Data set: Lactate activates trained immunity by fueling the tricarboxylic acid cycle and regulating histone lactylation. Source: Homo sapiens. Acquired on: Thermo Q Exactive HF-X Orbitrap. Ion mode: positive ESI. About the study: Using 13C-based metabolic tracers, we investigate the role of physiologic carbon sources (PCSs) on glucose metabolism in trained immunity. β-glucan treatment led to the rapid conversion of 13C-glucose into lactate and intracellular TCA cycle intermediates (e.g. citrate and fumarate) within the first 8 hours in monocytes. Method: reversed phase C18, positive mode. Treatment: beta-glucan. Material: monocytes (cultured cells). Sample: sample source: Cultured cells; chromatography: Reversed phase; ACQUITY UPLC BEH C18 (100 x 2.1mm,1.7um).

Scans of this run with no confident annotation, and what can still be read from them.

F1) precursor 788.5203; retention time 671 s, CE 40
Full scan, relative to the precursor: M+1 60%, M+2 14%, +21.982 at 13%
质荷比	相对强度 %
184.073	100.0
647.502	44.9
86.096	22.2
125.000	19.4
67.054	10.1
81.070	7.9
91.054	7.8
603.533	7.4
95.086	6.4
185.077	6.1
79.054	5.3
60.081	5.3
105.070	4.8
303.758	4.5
Ion formula C45H75NO8P+; adduct and structure open. Class: Glycerophospholipids. A better scan would help confirm this.
Peaks: 603.533: C39H71O4+; 105.070: C8H9+; 95.086: C7H11+; 91.054: C7H7+; 86.096: C5H12N+; 81.070: C6H9+; 79.054: C6H7+; 67.054: C5H7+; 60.081: C3H10N+

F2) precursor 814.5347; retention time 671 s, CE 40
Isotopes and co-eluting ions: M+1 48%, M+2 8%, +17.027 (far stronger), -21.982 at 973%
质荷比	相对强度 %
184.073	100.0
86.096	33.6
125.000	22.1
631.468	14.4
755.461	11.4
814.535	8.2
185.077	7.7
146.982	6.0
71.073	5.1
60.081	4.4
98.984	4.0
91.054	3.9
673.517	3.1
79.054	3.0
Ion formula probably C45H78NNaO8P+. Class: Glycerophospholipids.
Peaks: 814.535: precursor; 755.461: C42H69NaO8P+; 146.982: C2H5NaO4P+; 86.096: C5H12N+; 60.081: C3H10N+

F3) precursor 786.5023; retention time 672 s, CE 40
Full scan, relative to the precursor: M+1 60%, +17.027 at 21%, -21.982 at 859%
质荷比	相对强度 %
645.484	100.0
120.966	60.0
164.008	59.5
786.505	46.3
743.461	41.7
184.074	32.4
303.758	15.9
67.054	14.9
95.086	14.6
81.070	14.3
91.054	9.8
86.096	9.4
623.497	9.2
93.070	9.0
Ion formula probably C43H74NNaO8P+.
Peaks: 786.505: precursor; 743.461: C41H69NaO8P+; 645.484: C41H66NaO4+; 164.008: C2H8NNaO4P+; 95.086: C7H11+; 93.070: C7H9+; 91.054: C7H7+; 86.096: C5H12N+; 81.070: C6H9+; 67.054: C5H7+

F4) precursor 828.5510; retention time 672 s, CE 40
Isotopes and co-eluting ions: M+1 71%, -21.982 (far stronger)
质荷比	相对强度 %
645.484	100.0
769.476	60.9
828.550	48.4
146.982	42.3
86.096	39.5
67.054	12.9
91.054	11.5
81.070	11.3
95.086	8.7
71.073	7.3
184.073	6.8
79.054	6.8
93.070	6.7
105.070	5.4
Likely formula C46H80NO8P ([M+Na]+, ion C46H80NNaO8P+).
Peaks: 828.550: precursor; 769.476: C43H71NaO8P+; 146.982: C2H5NaO4P+; 105.070: C8H9+; 95.086: C7H11+; 93.070: C7H9+; 91.054: C7H7+; 86.096: C5H12N+; 81.070: C6H9+; 79.054: C6H7+; 67.054: C5H7+

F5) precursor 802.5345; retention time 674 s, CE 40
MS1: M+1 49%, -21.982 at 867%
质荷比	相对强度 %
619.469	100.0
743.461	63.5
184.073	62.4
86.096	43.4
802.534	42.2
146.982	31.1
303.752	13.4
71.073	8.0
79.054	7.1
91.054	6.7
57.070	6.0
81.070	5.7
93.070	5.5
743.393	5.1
Ion formula C44H78NNaO8P+; adduct and structure open. Class: Glycerophospholipids.
Peaks: 802.534: precursor; 743.461: C41H69NaO8P+; 146.982: C2H5NaO4P+; 93.070: C7H9+; 91.054: C7H7+; 86.096: C5H12N+; 81.070: C6H9+; 79.054: C6H7+; 57.070: C4H9+

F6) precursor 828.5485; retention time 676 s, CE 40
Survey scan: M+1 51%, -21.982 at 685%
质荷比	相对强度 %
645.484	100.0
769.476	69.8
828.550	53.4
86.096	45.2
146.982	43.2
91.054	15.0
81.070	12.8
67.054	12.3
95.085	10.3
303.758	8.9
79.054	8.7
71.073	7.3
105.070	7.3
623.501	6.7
Likely formula C46H80NO8P ([M+Na]+, ion C46H80NNaO8P+). Class: Glycerophospholipids.
Peaks: 828.550: precursor; 769.476: C43H71NaO8P+; 146.982: C2H5NaO4P+; 105.070: C8H9+; 95.085: C7H11+; 91.054: C7H7+; 86.096: C5H12N+; 81.070: C6H9+; 79.054: C6H7+; 67.054: C5H7+

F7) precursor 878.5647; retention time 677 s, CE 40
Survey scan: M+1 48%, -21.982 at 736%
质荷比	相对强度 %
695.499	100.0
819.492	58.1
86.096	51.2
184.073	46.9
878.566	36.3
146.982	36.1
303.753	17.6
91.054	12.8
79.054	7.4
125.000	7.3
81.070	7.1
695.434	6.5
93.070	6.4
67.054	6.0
Likely formula C50H82NO8P ([M+Na]+, ion C50H82NNaO8P+). Class: Glycerophospholipids.
Peaks: 878.566: precursor; 819.492: C47H73NaO8P+; 146.982: C2H5NaO4P+; 93.070: C7H9+; 91.054: C7H7+; 86.096: C5H12N+; 81.070: C6H9+; 79.054: C6H7+; 67.054: C5H7+

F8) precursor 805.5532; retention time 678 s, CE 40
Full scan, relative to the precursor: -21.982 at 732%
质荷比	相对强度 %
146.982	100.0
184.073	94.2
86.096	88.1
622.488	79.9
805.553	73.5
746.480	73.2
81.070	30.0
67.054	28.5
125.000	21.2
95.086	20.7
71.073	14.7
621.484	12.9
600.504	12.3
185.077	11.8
Ion formula C44H80NNaO8P+; adduct and structure open. The selected precursor is its M+1 isotope peak.

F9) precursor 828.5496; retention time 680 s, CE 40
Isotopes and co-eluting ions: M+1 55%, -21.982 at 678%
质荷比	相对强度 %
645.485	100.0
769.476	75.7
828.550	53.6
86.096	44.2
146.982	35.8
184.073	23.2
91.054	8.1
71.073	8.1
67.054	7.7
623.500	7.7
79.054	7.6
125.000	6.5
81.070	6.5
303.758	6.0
Likely formula C46H80NO8P ([M+Na]+, ion C46H80NNaO8P+). Class: Glycerophospholipids.
Peaks: 828.550: precursor; 769.476: C43H71NaO8P+; 146.982: C2H5NaO4P+; 91.054: C7H7+; 86.096: C5H12N+; 81.070: C6H9+; 79.054: C6H7+; 67.054: C5H7+

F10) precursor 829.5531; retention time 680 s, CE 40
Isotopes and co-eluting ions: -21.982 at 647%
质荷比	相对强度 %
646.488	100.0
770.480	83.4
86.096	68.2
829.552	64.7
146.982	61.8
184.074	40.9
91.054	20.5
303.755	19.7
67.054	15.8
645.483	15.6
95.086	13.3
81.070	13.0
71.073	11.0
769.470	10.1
Probably PC 38:6, C46H80NO8P, as [M+Na]+. The selected precursor is its M+1 isotope peak.

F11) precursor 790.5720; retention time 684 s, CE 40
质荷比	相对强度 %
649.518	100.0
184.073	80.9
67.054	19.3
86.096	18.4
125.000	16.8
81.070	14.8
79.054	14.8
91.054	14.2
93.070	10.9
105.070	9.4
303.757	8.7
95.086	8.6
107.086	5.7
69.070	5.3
Probably PC O-38:7, C46H80NO7P, as [M+H]+. A better scan would help confirm this. The spectrum may be mixed.
Peaks: 107.086: C8H11+; 105.070: C8H9+; 95.086: C7H11+; 93.070: C7H9+; 91.054: C7H7+; 86.096: C5H12N+; 81.070: C6H9+; 79.054: C6H7+; 69.070: C5H9+; 67.054: C5H7+

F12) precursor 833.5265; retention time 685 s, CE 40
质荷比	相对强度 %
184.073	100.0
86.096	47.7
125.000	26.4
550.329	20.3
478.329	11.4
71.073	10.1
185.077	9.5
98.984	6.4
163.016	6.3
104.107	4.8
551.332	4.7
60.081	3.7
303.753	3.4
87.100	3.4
Reads as multiply charged ion. Another ion of the same compound would help confirm this. The spectrum may be mixed.

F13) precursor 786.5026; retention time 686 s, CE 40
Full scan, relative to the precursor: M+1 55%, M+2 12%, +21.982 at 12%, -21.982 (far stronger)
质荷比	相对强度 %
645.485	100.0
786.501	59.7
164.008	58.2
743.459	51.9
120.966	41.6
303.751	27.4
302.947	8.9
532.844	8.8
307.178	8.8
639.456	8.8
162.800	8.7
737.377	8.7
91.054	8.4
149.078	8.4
Likely formula C43H74NO8P ([M+Na]+, ion C43H74NNaO8P+).
Peaks: 786.501: precursor; 743.459: C41H69NaO8P+; 645.485: C41H66NaO4+; 164.008: C2H8NNaO4P+; 91.054: C7H7+

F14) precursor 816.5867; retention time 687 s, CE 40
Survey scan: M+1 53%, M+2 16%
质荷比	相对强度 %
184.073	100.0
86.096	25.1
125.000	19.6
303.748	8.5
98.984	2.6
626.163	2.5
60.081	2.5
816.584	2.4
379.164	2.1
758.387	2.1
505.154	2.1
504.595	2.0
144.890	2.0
Ion formula probably C46H84NNaO7P+.
Peaks: 816.584: precursor; 86.096: C5H12N+

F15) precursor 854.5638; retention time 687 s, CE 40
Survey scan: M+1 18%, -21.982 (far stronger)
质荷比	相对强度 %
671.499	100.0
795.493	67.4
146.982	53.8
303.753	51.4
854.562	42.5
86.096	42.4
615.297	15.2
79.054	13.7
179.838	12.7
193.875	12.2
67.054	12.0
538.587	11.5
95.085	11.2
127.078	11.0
Likely formula C48H82NO8P ([M+Na]+, ion C48H82NNaO8P+). Class: Glycerophospholipids.
Peaks: 854.562: precursor; 795.493: C45H73NaO8P+; 146.982: C2H5NaO4P+; 95.085: C7H11+; 86.096: C5H12N+; 79.054: C6H7+; 67.054: C5H7+

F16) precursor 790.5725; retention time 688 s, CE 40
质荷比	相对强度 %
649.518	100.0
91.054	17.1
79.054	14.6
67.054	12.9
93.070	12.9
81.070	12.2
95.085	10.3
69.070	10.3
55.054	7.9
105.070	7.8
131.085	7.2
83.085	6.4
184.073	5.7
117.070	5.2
Ion formula C46H81NO7P+; adduct and structure open. Class: Glycerophospholipids. A better scan would help confirm this. The spectrum may be mixed.
Peaks: 131.085: C10H11+; 117.070: C9H9+; 105.070: C8H9+; 95.085: C7H11+; 93.070: C7H9+; 91.054: C7H7+; 83.085: C6H11+; 81.070: C6H9+; 79.054: C6H7+; 69.070: C5H9+; 67.054: C5H7+; 55.054: C4H7+

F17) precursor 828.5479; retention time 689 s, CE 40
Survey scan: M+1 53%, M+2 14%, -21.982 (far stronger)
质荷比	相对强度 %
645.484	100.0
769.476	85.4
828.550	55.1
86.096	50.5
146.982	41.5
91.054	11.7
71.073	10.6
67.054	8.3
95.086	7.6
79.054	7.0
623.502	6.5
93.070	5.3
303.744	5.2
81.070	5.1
Likely formula C46H80NO8P ([M+Na]+, ion C46H80NNaO8P+). Class: Glycerophospholipids.
Peaks: 828.550: precursor; 769.476: C43H71NaO8P+; 146.982: C2H5NaO4P+; 95.086: C7H11+; 93.070: C7H9+; 91.054: C7H7+; 86.096: C5H12N+; 81.070: C6H9+; 79.054: C6H7+; 67.054: C5H7+

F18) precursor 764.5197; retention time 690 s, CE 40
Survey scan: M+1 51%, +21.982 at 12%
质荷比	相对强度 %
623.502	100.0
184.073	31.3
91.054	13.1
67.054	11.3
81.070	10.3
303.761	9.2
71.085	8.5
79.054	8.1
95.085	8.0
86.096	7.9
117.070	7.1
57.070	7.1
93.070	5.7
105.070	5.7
Ion formula C43H75NO8P+; adduct and structure open.

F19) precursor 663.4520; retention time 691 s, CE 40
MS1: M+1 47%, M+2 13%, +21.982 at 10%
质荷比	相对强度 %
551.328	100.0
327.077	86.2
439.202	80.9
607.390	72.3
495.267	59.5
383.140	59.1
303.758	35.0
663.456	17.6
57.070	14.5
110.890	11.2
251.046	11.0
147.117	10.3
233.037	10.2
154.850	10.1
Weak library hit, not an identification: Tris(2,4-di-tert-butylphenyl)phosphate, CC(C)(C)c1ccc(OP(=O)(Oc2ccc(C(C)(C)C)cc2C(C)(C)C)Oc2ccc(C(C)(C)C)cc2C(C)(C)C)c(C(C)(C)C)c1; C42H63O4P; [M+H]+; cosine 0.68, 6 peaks. Ranked ion formulas (unconfirmed): C42H64O4P+ (score 0.55, explains 66%). If right, neutral C42H63O4P, [M+H]+. Assuming C42H64O4P+: assigned ions: 607.390 C38H56O4P+, 551.328 C34H48O4P+, 495.267 C30H40O4P+, 439.202 C26H32O4P+, 383.140 C22H24O4P+, 327.077 C18H16O4P+, 251.046 C12H12O4P+, 233.037 C12H10O3P+, 147.117 C11H15+, 57.070 C4H9+. Losses from the precursor: C4H8 to 607.390.

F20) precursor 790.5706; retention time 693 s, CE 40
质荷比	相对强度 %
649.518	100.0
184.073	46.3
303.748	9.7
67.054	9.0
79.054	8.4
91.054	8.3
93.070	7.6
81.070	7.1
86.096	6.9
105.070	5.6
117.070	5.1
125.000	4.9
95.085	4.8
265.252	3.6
Probably PC O-38:7, C46H80NO7P, as [M+H]+. A better scan would help confirm this. The spectrum may be mixed.
Peaks: 117.070: C9H9+; 105.070: C8H9+; 95.085: C7H11+; 93.070: C7H9+; 91.054: C7H7+; 86.096: C5H12N+; 81.070: C6H9+; 79.054: C6H7+; 67.054: C5H7+

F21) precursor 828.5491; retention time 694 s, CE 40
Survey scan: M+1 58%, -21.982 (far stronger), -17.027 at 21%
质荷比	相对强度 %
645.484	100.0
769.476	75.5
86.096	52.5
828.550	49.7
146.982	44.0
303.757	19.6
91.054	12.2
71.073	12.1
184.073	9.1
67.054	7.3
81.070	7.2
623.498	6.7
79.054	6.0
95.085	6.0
Likely formula C46H80NO8P ([M+Na]+, ion C46H80NNaO8P+). Class: Glycerophospholipids.
Peaks: 828.550: precursor; 769.476: C43H71NaO8P+; 146.982: C2H5NaO4P+; 95.085: C7H11+; 91.054: C7H7+; 86.096: C5H12N+; 81.070: C6H9+; 79.054: C6H7+; 67.054: C5H7+

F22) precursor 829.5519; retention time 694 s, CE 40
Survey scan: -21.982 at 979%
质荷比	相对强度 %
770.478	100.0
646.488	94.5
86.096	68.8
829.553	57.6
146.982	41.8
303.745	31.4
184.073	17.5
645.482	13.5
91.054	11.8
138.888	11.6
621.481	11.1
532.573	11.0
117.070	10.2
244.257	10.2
Ion formula probably C46H80NNaO8P+. Class: Glycerophospholipids. The selected precursor is its M+1 isotope peak.

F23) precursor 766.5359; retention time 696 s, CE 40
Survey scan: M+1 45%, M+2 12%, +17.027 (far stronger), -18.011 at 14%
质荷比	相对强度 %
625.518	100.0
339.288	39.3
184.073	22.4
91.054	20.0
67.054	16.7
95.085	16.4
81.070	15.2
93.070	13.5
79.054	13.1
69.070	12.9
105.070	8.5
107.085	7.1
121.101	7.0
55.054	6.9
Ion formula C43H77NO8P+; adduct and structure open. Class: Glycerophospholipids.
Peaks: 339.288: C21H39O3+; 121.101: C9H13+; 107.085: C8H11+; 105.070: C8H9+; 95.085: C7H11+; 93.070: C7H9+; 91.054: C7H7+; 81.070: C6H9+; 79.054: C6H7+; 69.070: C5H9+; 67.054: C5H7+; 55.054: C4H7+

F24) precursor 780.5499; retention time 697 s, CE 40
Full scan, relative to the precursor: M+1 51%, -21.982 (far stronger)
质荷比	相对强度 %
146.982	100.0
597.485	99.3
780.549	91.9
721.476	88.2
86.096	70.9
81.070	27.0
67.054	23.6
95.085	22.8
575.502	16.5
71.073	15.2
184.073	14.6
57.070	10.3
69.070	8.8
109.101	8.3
Likely formula C42H80NO8P ([M+Na]+, ion C42H80NNaO8P+).
Peaks: 780.549: precursor; 721.476: C39H71NaO8P+; 146.982: C2H5NaO4P+; 109.101: C8H13+; 95.085: C7H11+; 86.096: C5H12N+; 81.070: C6H9+; 69.070: C5H9+; 67.054: C5H7+; 57.070: C4H9+

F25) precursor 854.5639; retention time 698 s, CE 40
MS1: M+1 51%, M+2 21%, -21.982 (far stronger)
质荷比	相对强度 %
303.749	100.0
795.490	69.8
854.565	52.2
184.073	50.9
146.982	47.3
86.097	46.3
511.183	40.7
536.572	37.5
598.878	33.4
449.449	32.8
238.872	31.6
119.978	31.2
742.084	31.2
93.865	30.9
Ion formula C48H82NNaO8P+; adduct and structure open. Another ion of the same compound would help confirm this.

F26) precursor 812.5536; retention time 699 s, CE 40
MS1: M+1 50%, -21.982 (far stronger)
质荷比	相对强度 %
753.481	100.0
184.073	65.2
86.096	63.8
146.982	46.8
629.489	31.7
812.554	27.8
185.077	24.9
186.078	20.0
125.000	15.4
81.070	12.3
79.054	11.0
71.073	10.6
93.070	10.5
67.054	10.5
Probably PC O-38:7, C46H80NO7P, as [M+Na]+.
Peaks: 812.554: precursor; 753.481: C43H71NaO7P+; 146.982: C2H5NaO4P+; 93.070: C7H9+; 86.096: C5H12N+; 81.070: C6H9+; 79.054: C6H7+; 67.054: C5H7+

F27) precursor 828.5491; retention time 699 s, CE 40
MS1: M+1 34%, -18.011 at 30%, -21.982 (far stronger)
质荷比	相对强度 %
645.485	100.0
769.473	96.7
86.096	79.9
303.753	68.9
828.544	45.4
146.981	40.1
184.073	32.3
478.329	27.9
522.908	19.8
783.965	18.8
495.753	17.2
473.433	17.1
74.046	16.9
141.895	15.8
Likely formula C46H80NO8P ([M+Na]+, ion C46H80NNaO8P+). Class: Glycerophospholipids. A better scan would help confirm this.
Peaks: 828.544: precursor; 473.433: C30H58NaO2+; 146.981: C2H5NaO4P+; 86.096: C5H12N+

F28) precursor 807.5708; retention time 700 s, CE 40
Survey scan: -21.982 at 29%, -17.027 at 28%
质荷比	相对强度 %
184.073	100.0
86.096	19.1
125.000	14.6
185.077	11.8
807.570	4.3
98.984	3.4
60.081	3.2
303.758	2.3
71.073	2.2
[M+H]+ of PC 38:6, C46H80NO8P. The selected precursor is its M+1 isotope peak.

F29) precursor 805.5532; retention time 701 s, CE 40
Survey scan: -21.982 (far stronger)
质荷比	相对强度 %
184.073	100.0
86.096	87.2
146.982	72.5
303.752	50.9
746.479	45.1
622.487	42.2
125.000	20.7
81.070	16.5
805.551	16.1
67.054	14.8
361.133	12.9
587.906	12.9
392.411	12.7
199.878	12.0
Losses from the precursor: C3H9N to 746.479. By mass alone: 86.096 C5H12N+, 81.070 C6H9+, 67.054 C5H7+.
